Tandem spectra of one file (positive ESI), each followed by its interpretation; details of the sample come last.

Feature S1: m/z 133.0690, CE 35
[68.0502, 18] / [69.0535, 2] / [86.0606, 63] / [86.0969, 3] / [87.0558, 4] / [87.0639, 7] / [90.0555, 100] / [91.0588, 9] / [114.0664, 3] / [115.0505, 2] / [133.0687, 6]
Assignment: Tentatively N-acetylalanine, CC(=O)NC(C)C(=O)O (C5H9NO3, [M+H]+). Likely class: Carboxylic acids and derivatives. The selected precursor is its M+1 isotope peak. Confidence 0.69. The spectrum may be mixed. Retention 539 s.

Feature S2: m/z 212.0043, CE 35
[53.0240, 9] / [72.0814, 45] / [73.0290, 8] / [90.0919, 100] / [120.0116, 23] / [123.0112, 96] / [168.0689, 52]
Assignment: Tentative composition C5H10NO4S2+. Confidence 0.65. The spectrum may be mixed. Retention 539 s.
Peaks:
72.0814 C4H10N+
73.0290 C3H5O2+
120.0116 C3H6NO2S+
123.0112 C3H7O3S+

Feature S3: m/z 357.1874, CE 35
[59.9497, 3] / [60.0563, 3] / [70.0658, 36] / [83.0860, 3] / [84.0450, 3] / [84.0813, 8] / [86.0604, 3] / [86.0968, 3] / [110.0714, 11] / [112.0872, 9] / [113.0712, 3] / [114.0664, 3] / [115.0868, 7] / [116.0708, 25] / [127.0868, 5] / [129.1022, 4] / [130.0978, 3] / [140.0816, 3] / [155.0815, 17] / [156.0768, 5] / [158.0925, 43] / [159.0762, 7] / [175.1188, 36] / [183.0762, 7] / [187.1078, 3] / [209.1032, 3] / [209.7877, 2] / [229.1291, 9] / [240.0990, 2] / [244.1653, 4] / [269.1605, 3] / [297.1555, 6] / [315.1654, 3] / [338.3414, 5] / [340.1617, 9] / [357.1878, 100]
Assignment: Tentatively PyroGlu-Ala-Arg, CC(NC(=O)C1CCC(=O)N1)C(=O)NC(CCCN=C(N)N)C(=O)O or a related isomer (C14H24N6O5, [M+H]+). Likely class: Polypeptides. Confidence 0.66. Retention 550 s.
Structure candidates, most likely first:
PyroGlu-Ala-Arg, CC(NC(=O)C1CCC(=O)N1)C(=O)NC(CCCN=C(N)N)C(=O)O as [M+H]+: 66%
Glu-Ala-Arg, CC(NC(=O)C(N)CCC(=O)O)C(=O)NC(CCCN=C(N)N)C(=O)O as [M+H-H2O]+: 4%
not listed: 30%
Peaks:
70.0658 C4H8N+
83.0860 C6H11+
84.0450 C4H6NO+
84.0813 C5H10N+
86.0604 C4H8NO+
86.0968 C5H12N+
110.0714 C5H8N3+
112.0872 C5H10N3+
113.0712 C5H9N2O+
114.0664 C4H8N3O+
115.0868 C5H11N2O+
116.0708 C5H10NO2+
127.0868 C6H11N2O+
129.1022 C6H13N2O+
130.0978 C5H12N3O+
140.0816 C6H10N3O+
155.0815 C7H11N2O2+
156.0768 C6H10N3O2+
158.0925 C6H12N3O2+
159.0762 C6H11N2O3+
175.1188 C6H15N4O2+
183.0762 C8H11N2O3+
187.1078 C8H15N2O3+
209.1032 C9H13N4O2+
229.1291 C9H17N4O3+
240.0990 C10H14N3O4+
244.1653 C11H22N3O3+
269.1605 C12H21N4O3+
297.1555 C13H21N4O4+
340.1617 C14H22N5O5+
357.1878 C14H25N6O5+ precursor

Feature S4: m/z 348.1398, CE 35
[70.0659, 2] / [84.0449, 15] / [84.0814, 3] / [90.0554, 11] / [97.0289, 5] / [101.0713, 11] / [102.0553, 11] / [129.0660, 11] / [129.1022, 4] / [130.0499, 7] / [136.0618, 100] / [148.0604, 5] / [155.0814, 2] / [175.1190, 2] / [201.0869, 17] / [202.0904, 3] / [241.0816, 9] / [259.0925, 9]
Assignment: Tentative composition C13H22N3O8+. The spectrum may be mixed. Retention 552 s.

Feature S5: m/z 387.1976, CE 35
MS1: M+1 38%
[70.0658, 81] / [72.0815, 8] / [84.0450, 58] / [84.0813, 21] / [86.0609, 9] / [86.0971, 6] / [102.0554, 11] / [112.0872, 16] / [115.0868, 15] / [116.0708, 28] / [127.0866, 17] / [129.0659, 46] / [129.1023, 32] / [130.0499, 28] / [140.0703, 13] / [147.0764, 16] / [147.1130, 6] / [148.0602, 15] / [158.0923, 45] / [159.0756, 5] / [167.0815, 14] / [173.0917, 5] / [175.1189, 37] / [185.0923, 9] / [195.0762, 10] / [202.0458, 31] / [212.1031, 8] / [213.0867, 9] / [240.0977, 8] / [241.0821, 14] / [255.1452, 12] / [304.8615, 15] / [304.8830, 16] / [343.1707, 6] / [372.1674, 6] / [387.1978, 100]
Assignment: Small ions: 167.0815 C8H11N2O2+, 158.0923 C6H12N3O2+, 147.1130 C6H15N2O2+, 147.0764 C5H11N2O3+, 130.0499 C5H8NO3+, 129.1023 C6H13N2O+, 129.0659 C5H9N2O2+, 127.0866 C6H11N2O+, 116.0708 C5H10NO2+, 115.0868 C5H11N2O+, 112.0872 C5H10N3+, 102.0554 C4H8NO2+, 86.0971 C5H12N+, 84.0813 C5H10N+, 84.0450 C4H6NO+, 70.0658 C4H8N+. Often a marker: 84.0813 (lysine or pipecolate immonium), 84.0450 (glutamate or glutamine fragment), 70.0658 (proline immonium); isomers are possible. Retention 563 s.

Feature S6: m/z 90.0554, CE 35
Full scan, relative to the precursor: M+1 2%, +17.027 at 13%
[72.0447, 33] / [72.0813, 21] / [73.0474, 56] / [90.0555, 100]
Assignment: The ion is C3H8NO2+. Retention 573 s.

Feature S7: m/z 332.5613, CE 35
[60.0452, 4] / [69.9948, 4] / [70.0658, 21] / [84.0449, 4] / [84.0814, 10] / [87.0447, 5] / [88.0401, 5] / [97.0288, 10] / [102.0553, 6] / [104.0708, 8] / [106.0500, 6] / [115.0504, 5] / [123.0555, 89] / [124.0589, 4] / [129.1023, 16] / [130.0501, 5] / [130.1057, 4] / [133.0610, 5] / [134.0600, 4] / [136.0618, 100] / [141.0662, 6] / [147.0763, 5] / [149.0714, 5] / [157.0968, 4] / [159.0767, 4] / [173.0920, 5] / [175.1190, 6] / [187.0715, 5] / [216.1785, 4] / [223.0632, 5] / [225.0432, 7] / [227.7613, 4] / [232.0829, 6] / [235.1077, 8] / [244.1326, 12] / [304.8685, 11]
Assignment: Small ions: 130.0501 C5H8NO3+, 129.1023 C6H13N2O+, 123.0555 C6H7N2O+, 106.0500 C3H8NO3+, 104.0708 C4H10NO2+, 102.0553 C4H8NO2+, 97.0288 C5H5O2+, 84.0814 C5H10N+, 70.0658 C4H8N+. Often a marker: 70.0658 (proline immonium); isomers are possible. Retention 578 s.

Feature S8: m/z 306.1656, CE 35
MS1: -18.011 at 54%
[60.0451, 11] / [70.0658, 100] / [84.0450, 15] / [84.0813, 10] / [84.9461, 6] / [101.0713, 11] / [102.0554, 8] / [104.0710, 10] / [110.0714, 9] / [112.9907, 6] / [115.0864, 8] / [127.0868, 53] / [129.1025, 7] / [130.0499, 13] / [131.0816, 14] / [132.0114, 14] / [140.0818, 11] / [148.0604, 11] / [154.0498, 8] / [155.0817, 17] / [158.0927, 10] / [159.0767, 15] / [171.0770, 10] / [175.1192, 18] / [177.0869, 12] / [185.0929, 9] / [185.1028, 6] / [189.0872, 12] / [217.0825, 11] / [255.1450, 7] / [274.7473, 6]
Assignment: Tentative composition C12H24N3O6+. Confidence 0.59. Retention 578 s.
Peaks:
60.0451 C2H6NO+
70.0658 C4H8N+
84.0450 C4H6NO+
84.0813 C5H10N+
101.0713 C4H9N2O+
102.0554 C4H8NO2+
104.0710 C4H10NO2+
110.0714 C5H8N3+
115.0864 C5H11N2O+
127.0868 C6H11N2O+
129.1025 C6H13N2O+
130.0499 C5H8NO3+
131.0816 C5H11N2O2+
140.0818 C6H10N3O+
148.0604 C5H10NO4+
154.0498 C7H8NO3+
155.0817 C7H11N2O2+
158.0927 C6H12N3O2+
159.0767 C6H11N2O3+
171.0770 C7H11N2O3+
177.0869 C6H13N2O4+
185.0929 C8H13N2O3+
189.0872 C7H13N2O4+
217.0825 C8H13N2O5+

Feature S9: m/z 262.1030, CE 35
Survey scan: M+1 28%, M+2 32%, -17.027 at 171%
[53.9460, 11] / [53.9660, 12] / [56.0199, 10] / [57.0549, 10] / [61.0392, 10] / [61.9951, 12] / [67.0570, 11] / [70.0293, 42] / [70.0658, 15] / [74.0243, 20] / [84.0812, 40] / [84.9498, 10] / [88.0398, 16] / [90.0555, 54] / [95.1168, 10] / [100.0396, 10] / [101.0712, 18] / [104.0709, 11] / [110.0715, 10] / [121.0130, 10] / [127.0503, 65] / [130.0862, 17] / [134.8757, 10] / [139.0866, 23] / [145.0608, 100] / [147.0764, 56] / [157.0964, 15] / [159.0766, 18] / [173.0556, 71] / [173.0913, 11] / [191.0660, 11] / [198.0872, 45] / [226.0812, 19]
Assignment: Precursor loses CH2O2 + H2O to 198.0872. Small ions: 173.0556 C6H9N2O4+, 159.0766 C6H11N2O3+, 147.0764 C5H11N2O3+, 145.0608 C5H9N2O3+, 130.0862 C6H12NO2+, 127.0503 C5H7N2O2+, 110.0715 C5H8N3+, 104.0709 C4H10NO2+, 101.0712 C4H9N2O+, 100.0396 C4H6NO2+, 90.0555 C3H8NO2+, 88.0398 C3H6NO2+, 84.0812 C5H10N+, 74.0243 C2H4NO2+, 70.0658 C4H8N+, 70.0293 C3H4NO+. Often a marker: 84.0812 (lysine or pipecolate immonium), 70.0658 (proline immonium); isomers are possible. Retention 580 s.

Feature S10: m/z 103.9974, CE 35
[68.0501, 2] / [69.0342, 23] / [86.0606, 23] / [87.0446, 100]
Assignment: No confident match or formula. The spectrum may be mixed. Retention 582 s.

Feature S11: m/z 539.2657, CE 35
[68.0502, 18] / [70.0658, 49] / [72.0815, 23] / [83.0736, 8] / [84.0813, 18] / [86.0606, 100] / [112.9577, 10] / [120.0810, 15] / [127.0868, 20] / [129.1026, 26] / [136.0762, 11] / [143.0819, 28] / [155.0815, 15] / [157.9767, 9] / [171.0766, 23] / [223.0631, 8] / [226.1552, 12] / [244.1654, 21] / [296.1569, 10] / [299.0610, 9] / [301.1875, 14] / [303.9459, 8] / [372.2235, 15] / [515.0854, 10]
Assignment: Small ions: 171.0766 C7H11N2O3+, 155.0815 C7H11N2O2+, 143.0819 C6H11N2O2+, 136.0762 C8H10NO+, 129.1026 C6H13N2O+, 127.0868 C6H11N2O+, 120.0810 C8H10N+, 86.0606 C4H8NO+, 84.0813 C5H10N+, 70.0658 C4H8N+. Often a marker: 84.0813 (lysine or pipecolate immonium), 70.0658 (proline immonium); isomers are possible. Retention 583 s.

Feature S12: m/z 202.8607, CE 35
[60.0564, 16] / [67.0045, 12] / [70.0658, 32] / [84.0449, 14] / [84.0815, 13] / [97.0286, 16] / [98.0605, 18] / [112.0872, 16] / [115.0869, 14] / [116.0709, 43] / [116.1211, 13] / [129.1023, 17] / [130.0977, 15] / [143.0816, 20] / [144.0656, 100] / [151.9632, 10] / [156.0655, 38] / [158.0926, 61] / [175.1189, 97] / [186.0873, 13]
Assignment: No annotation. Retention 585 s.

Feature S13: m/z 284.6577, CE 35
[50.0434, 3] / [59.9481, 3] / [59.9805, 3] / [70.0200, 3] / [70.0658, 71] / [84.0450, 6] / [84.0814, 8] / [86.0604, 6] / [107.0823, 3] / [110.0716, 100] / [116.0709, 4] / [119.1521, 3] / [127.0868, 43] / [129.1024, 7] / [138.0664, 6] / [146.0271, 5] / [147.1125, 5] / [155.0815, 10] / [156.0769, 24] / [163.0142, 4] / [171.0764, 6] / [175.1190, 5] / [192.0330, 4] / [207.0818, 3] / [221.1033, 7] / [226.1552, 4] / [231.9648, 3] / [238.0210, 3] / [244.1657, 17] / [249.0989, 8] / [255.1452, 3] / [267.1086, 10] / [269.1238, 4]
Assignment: Small ions: 84.0814 C5H10N+, 84.0450 C4H6NO+, 70.0658 C4H8N+. Often a marker: 70.0658 (proline immonium); isomers are possible. Retention 586 s.

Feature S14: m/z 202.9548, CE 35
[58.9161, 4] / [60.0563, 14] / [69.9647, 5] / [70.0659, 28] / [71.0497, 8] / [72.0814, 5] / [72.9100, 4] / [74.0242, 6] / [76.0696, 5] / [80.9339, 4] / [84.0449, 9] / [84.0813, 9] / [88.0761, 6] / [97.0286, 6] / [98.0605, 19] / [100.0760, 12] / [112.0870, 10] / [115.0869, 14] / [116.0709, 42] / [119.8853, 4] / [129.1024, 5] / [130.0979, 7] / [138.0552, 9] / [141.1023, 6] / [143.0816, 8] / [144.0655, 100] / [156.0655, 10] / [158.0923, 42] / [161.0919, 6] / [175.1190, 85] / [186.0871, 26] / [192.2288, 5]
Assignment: No annotation. The spectrum may be mixed. Retention 588 s.

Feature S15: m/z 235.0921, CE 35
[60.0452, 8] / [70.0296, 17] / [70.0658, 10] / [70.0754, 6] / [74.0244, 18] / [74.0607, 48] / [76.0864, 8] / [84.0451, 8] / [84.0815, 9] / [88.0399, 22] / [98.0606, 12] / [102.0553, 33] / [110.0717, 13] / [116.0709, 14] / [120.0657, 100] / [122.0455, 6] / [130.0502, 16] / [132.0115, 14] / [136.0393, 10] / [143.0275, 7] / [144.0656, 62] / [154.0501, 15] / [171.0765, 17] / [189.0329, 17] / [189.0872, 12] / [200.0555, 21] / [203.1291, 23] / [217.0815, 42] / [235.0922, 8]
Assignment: Tentatively beta-aspartyl-threonine, CC(O)C(NC(=O)CC(N)C(=O)O)C(=O)O or a related isomer (C8H14N2O6, [M+H]+). Confidence 0.50. Retention 588 s.
Structure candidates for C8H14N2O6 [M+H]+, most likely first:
beta-aspartyl-threonine, CC(O)C(NC(=O)CC(N)C(=O)O)C(=O)O: 38%
aspartylthreonine, CC(O)C(NC(=O)C(N)CC(=O)O)C(=O)O: 9%
not listed: 53%
Peaks:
60.0452 C2H6NO+
70.0296 C3H4NO+
70.0658 C4H8N+
74.0244 C2H4NO2+
74.0607 C3H8NO+
84.0451 C4H6NO+
84.0815 C5H10N+
88.0399 C3H6NO2+
98.0606 C5H8NO+
102.0553 C4H8NO2+
116.0709 C5H10NO2+
120.0657 C4H10NO3+
122.0455 C3H8NO4+
130.0502 C5H8NO3+
136.0393 C7H6NO2+
144.0656 C6H10NO3+
154.0501 C7H8NO3+
171.0765 C7H11N2O3+
189.0872 C7H13N2O4+
200.0555 C8H10NO5+
217.0815 C8H13N2O5+
235.0922 C8H15N2O6+ precursor

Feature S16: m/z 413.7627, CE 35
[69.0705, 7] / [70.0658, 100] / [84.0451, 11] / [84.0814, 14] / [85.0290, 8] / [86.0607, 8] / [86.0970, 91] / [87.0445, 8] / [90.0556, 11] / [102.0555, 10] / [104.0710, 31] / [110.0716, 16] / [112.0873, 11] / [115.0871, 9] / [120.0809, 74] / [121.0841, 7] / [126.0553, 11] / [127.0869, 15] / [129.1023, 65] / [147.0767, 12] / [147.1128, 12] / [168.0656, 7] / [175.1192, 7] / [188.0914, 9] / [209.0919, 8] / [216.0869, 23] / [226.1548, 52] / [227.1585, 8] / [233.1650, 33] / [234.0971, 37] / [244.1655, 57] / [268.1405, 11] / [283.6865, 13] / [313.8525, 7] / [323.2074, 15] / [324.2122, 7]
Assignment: Small ions: 168.0656 C8H10NO3+, 147.1128 C6H15N2O2+, 147.0767 C5H11N2O3+, 129.1023 C6H13N2O+, 127.0869 C6H11N2O+, 126.0553 C6H8NO2+, 120.0809 C8H10N+, 115.0871 C5H11N2O+, 112.0873 C5H10N3+, 110.0716 C5H8N3+, 104.0710 C4H10NO2+, 102.0555 C4H8NO2+, 90.0556 C3H8NO2+, 87.0445 C4H7O2+, 86.0970 C5H12N+, 86.0607 C4H8NO+, 85.0290 C4H5O2+, 84.0814 C5H10N+, 84.0451 C4H6NO+, 70.0658 C4H8N+, 69.0705 C5H9+. Often a marker: 120.0809 (phenylalanine immonium), 110.0716 (histidine immonium), 86.0970 (leucine or isoleucine immonium); isomers are possible. Retention 588 s.

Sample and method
Organism or sample type: Bacteroides fragilis
Mass spectrometer: Thermo Q-Exactive HF
Preparation in this study: Microbial cells quenched; polyamines Fmoc-derivatized and run on C18 LC-HRMS (positive); polar extracts (MTBE/water) run on ZIC-pHILIC, Q-Exactive HF, 24 h 13C-inulin incubation.
Treatment: 13C-labelled inulin tracer
Method: HILIC-HRMS
Material: microbial cells
Time: 24 h
Strain: ATCC 25285
Data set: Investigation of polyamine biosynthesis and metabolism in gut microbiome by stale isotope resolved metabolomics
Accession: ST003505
